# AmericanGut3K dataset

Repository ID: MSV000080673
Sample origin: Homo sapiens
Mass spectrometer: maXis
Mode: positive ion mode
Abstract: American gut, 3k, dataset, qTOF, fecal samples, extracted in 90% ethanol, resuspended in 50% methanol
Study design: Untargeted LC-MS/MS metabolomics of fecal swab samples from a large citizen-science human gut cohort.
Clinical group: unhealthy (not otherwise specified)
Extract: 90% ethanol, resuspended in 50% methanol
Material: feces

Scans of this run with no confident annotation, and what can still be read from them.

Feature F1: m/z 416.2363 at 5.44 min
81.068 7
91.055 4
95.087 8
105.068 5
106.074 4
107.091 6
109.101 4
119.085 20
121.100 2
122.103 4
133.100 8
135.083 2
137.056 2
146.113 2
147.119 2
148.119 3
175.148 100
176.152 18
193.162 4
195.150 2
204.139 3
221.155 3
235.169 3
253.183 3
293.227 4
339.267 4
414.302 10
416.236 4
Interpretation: Ion C23H34N3O2S+, likely [M+H]+ of C23H33N3O2S; structure open.
Peaks: 416.236 C23H34N3O2S+ (precursor); 293.227 C22H29+ loss of CH5N3O2S; 175.148 C13H19+; 119.085 C9H11+; 91.055 C7H7+
Structure candidates for C23H33N3O2S [M+H]+, most likely first: 0.53 Cc1cc(C(C)(C)C)cc(C)c1CN1CCN(c2ccc(S(N)(=O)=O)cc2)CC1; 0.47 none of these

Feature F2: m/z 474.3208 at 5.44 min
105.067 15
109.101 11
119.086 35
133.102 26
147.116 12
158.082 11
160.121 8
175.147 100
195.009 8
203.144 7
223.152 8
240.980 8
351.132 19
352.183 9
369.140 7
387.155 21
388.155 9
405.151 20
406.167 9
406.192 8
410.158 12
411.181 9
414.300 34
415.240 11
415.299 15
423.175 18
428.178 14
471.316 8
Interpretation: The ion is C28H44NO5+.

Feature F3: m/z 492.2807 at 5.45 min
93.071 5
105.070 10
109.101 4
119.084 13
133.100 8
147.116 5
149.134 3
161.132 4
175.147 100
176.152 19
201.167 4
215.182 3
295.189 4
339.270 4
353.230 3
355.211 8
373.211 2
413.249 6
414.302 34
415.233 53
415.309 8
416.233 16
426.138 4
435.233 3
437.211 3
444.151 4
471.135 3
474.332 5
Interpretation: Ion C23H42NO10+, likely [M+NH4]+ of C23H38O10; structure open. This scan alone may not settle the call.
Peaks: 415.233 C21H35O8+ loss of C2H7NO2; 355.211 C19H31O6+ loss of C4H11NO4; 175.147 C13H19+; 147.116 C11H15+; 133.100 C10H13+; 105.070 C8H9+

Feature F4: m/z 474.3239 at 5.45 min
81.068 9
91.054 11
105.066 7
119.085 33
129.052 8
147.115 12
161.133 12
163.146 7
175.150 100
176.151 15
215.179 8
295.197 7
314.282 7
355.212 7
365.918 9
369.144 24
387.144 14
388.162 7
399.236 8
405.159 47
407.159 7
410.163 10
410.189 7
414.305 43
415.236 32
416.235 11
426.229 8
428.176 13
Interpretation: Ion formula probably C25H48NO5S+.

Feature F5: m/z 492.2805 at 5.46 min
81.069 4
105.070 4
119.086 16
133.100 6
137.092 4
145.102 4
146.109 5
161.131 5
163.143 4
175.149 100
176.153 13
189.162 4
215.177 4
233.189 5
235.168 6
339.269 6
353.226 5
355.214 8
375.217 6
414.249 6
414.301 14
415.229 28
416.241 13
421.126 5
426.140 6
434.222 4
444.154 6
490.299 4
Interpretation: The ion is C23H42NO10+. This scan alone may not settle the call.

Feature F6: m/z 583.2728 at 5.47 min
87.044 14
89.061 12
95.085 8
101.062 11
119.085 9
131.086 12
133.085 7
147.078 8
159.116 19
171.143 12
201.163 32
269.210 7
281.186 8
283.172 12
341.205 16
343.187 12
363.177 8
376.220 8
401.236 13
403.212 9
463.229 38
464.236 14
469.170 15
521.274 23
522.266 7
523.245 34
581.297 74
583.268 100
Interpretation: Ion formula probably C27H44NaO12+. This scan alone may not settle the call.

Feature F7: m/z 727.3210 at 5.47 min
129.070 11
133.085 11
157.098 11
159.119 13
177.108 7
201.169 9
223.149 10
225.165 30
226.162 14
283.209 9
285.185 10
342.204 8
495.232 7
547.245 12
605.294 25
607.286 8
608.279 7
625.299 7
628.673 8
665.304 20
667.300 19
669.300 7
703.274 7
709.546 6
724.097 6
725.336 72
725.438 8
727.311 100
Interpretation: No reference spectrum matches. No formula scored well. Mass differences fit C2H4O2 to 667.300. Small ions: 129.070 C10H9+.

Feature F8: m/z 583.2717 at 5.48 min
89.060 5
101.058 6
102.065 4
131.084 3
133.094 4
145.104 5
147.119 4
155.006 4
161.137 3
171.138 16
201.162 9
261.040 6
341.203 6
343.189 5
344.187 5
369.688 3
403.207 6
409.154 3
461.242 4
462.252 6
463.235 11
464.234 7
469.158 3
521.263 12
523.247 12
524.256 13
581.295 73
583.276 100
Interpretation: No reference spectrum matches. No formula scored well. Small ions: 102.065 C3H8N3O+, 89.060 C4H9O2+.

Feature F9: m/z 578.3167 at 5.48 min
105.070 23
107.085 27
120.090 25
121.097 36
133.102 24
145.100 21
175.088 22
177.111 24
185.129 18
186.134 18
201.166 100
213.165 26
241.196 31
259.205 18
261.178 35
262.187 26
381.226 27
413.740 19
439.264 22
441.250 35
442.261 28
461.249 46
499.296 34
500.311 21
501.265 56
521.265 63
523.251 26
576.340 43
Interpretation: Ion formula probably C27H48NO12+. This scan alone may not settle the call.

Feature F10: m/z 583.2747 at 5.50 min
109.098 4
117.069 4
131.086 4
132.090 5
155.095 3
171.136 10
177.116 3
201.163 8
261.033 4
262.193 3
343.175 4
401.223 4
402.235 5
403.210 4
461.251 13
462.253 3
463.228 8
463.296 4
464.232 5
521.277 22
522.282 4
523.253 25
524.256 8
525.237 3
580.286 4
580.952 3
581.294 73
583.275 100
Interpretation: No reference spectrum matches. No formula scored well. Mass differences fit C2H4O2 to 523.253. Small ions: 117.069 C9H9+.

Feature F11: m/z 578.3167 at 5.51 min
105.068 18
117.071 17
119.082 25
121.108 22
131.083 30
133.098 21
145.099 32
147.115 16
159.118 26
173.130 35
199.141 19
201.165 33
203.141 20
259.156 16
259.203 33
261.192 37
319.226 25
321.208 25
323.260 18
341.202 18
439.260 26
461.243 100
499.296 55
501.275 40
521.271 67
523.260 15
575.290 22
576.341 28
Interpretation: Ion formula probably C27H48NO12+. This scan alone may not settle the call.

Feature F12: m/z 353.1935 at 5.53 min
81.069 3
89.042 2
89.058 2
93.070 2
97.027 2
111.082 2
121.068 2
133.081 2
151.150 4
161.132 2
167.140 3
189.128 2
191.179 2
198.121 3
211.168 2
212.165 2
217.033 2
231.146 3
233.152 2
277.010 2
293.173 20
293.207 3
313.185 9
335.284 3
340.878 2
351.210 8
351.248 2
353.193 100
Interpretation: Ion formula probably C17H30NaO6+.

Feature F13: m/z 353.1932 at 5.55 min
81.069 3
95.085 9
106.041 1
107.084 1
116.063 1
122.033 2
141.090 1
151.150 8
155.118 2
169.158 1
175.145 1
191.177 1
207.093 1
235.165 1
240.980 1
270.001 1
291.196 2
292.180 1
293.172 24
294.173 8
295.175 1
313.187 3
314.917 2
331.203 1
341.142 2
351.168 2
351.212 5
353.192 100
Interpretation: The ion is C17H30NaO6+. This scan alone may not settle the call.
Peaks: 353.192 C17H30NaO6+ (precursor); 293.172 C15H26NaO4+ loss of C2H4O2; 235.165 C13H24NaO2+ loss of C4H6O4; 169.158 C11H21O+ loss of C6H9NaO5; 141.090 C8H13O2+; 95.085 C7H11+; 81.069 C6H9+

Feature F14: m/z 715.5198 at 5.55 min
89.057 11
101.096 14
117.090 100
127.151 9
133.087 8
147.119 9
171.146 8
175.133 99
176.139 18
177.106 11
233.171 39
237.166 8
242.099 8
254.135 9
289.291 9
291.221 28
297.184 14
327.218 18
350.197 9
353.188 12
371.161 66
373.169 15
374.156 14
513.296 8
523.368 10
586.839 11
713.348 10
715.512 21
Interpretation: Ion C36H75O13+, likely [M+H]+ of C36H74O13; structure open.
Peaks: 715.512 C36H75O13+ (precursor); 373.169 C14H29O11+; 297.184 C20H25O2+; 175.133 C9H19O3+; 117.090 C6H13O2+; 101.096 C6H13O+
Structure candidates for C36H74O13 [M+H]+, most likely first: 0.45 PPG (12), CC(O)COC(C)COC(C)COC(C)COC(C)COC(C)COC(C)COC(C)COC(C)COC(C)COC(C)COC(C)CO; 0.55 none of these

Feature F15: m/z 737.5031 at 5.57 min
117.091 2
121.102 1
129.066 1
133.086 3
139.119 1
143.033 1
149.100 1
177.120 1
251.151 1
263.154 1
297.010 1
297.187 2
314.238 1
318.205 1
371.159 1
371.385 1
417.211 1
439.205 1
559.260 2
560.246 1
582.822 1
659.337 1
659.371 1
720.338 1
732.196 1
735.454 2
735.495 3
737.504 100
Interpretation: The ion is C36H74NaO13+. Another ion of the same compound would help confirm this.
